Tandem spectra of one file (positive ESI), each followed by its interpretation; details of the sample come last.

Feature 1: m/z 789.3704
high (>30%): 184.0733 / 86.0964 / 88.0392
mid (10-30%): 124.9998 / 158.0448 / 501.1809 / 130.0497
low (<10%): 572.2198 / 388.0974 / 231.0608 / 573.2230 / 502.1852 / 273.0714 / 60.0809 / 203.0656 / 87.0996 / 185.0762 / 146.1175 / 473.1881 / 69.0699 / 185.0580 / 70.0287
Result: Small ions: 158.0448 C6H8NO4+, 130.0497 C5H8NO3+, 88.0392 C3H6NO2+, 86.0964 C5H12N+, 60.0809 C3H10N+. Formula: undetermined. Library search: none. tR 4.9 min.

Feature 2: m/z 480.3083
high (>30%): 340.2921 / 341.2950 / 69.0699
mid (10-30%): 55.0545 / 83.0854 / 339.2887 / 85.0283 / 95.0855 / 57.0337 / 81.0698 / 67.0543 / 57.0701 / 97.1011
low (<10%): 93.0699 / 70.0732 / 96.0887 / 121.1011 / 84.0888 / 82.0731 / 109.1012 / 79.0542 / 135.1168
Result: Neutral losses: C2H8NO4P to 339.2887. The ion is C23H47NO7P+. Estimated probability 0.98. tR 7.6 min.

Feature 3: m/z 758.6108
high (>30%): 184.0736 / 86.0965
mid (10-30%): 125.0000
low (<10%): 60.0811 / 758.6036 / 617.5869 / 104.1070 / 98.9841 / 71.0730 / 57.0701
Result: Small ions: 86.0965 C5H12N+, 60.0811 C3H10N+. Ranked ion formulas (unconfirmed): C41H85NNaO9+ (96% of fragment height). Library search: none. tR 8.7 min.

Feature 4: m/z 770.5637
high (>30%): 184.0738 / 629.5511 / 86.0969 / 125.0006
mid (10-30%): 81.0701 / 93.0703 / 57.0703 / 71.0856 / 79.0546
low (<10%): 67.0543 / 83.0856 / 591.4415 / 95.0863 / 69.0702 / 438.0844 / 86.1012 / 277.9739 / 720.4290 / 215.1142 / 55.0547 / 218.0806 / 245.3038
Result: Ion formula probably C41H82NNaO8P+. This ion alone may not settle the call. Estimated probability 0.73. tR 9.4 min.

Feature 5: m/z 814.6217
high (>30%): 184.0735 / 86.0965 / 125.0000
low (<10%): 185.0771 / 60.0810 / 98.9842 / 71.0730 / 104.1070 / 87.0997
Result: Tentatively the lipid PC 38:3 (C46H86NO8P, [M+H]+). What was isolated is the M+2 isotope of that ion. Estimated probability 0.66. tR 8.8 min.

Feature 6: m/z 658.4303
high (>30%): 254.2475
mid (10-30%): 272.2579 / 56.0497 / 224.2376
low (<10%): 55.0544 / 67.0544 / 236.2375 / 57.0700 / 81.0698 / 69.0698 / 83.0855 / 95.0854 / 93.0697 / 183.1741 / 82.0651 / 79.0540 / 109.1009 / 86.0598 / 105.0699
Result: Ranked ion formulas (unconfirmed): C38H60NO8+ (100% of fragment height). If right, neutral C38H59NO8, [M+H]+. Assuming C38H60NO8+: fragments: 272.2579 C16H34NO2+, 254.2475 C16H32NO+, 56.0497 C3H6N+. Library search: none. tR 6.3 min.

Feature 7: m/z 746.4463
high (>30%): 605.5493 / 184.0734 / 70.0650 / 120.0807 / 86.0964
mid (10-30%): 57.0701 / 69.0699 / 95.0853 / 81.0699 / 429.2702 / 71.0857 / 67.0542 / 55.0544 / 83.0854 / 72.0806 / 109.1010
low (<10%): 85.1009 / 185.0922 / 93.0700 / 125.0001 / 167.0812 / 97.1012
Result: Small ions: 120.0807 C8H10N+, 95.0853 C7H11+, 86.0964 C5H12N+, 81.0699 C6H9+, 71.0857 C5H11+, 70.0650 C4H8N+, 69.0699 C5H9+, 57.0701 C4H9+. Formula: undetermined. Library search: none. tR 5.1 min.

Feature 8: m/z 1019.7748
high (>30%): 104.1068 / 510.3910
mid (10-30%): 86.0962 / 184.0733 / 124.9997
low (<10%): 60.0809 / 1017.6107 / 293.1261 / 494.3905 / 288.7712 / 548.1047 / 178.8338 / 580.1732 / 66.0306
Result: Ion formula probably C52H113N2O12P2+. Estimated probability 0.87. tR 8.4 min.

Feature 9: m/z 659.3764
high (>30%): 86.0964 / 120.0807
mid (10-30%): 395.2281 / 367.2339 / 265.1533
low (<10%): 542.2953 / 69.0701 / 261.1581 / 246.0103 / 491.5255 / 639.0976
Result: Small ions: 120.0807 C8H10N+, 86.0964 C5H12N+. Formula: undetermined. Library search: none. tR 5.3 min.

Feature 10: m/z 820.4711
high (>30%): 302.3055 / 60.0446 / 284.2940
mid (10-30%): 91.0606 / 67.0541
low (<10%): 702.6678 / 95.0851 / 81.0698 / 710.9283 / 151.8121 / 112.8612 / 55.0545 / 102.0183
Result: Small ions: 102.0183 C3H4NO3+, 95.0851 C7H11+, 81.0698 C6H9+, 67.0541 C5H7+, 60.0446 C2H6NO+, 55.0545 C4H7+. Formula: undetermined. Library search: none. tR 6.9 min.

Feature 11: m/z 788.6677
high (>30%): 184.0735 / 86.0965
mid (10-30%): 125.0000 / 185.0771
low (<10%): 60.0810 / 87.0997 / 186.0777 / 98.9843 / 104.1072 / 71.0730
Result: Small ions: 86.0965 C5H12N+, 60.0810 C3H10N+. Formula: undetermined. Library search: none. tR 8.8 min.

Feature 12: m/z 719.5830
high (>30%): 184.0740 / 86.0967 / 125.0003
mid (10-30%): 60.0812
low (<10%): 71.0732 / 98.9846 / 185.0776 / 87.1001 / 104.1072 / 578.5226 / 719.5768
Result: Small ions: 86.0967 C5H12N+, 60.0812 C3H10N+. Formula: undetermined. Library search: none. tR 9.1 min.

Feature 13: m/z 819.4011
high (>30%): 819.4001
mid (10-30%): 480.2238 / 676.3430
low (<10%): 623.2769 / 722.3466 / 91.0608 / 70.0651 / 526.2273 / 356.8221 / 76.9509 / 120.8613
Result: C39H56N8NaO10+; most likely C39H56N8O10 as [M+Na]+. No structure assigned. This ion alone may not settle the call. Estimated probability 0.88. tR 5.1 min.

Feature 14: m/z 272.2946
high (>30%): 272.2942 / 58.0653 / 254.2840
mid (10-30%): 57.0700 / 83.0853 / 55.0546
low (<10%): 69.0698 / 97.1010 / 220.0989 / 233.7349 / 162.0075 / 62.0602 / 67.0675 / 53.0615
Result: Neutral losses: H2O to 254.2840. Ion formula probably C17H38NO+. This spectrum alone may not be enough to confirm it. Estimated probability 0.79. tR 7.0 min.

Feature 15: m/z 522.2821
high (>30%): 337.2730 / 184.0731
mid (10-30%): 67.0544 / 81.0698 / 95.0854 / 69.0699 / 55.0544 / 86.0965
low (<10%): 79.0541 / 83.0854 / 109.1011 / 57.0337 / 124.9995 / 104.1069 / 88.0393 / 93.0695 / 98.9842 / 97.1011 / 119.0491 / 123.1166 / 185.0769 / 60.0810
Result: Tentatively the lipid LPS 18:2 (C24H44NO9P, [M+H]+). Estimated probability 0.52. tR 7.5 min.

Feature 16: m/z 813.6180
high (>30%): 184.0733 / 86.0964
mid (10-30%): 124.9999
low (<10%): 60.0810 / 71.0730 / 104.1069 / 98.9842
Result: Likely the lipid PC 38:3 (C46H86NO8P, [M+H]+). What was isolated is the M+1 isotope of that ion. Estimated probability 0.78. tR 8.3 min.

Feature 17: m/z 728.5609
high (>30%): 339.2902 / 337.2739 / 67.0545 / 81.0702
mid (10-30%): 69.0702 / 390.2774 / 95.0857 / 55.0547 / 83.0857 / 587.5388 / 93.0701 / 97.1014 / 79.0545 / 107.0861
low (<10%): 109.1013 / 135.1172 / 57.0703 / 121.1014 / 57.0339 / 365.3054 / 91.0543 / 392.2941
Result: C41H79NO7P+; most likely C41H78NO7P as [M+H]+. No structure assigned. Likely class: Glycerophospholipids. Estimated probability 0.84. tR 9.6 min.

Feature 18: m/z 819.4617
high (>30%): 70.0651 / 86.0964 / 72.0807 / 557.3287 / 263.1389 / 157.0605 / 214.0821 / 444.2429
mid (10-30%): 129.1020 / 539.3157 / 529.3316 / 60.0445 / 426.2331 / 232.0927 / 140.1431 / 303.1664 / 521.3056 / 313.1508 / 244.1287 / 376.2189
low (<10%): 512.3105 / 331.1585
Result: Ion formula probably C39H63N8O11+. Estimated probability 0.53. tR 5.0 min.

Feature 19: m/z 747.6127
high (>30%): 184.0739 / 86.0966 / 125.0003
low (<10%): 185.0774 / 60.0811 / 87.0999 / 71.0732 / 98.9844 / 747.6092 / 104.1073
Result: Small ions: 86.0966 C5H12N+, 60.0811 C3H10N+. Formula: undetermined. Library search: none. tR 9.0 min.

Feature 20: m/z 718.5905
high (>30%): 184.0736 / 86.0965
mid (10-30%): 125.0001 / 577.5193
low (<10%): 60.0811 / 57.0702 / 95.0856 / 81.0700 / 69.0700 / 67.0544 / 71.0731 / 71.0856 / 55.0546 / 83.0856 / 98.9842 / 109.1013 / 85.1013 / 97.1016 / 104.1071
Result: Small ions: 95.0856 C7H11+, 86.0965 C5H12N+, 81.0700 C6H9+, 69.0700 C5H9+, 60.0811 C3H10N+, 57.0702 C4H9+. Ranked ion formulas (unconfirmed): C44H81NO4P+ (100% of fragment height). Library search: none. tR 8.8 min.

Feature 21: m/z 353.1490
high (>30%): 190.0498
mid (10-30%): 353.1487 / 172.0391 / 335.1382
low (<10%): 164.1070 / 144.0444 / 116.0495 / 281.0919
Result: Neutral losses: H2O to 335.1382. Ion formula probably C20H21N2O4+. Likely class: Benzene and substituted derivatives. Estimated probability 0.53. tR 6.3 min.

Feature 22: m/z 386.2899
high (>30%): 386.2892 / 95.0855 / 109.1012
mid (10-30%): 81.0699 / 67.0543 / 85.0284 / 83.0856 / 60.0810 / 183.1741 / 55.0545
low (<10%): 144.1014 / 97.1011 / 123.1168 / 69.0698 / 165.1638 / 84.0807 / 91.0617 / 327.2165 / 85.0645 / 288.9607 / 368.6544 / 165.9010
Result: The ion is C21H40NO5+. Estimated probability 1.00. tR 6.1 min.

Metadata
Organism or sample type: Homo sapiens
Instrument: Q Exactive
Treatment: before Trikafta
Clinical group: cystic fibrosis
Title: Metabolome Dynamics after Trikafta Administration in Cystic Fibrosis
Keywords: Cystic fibrosis, TRIKAFTA
Repository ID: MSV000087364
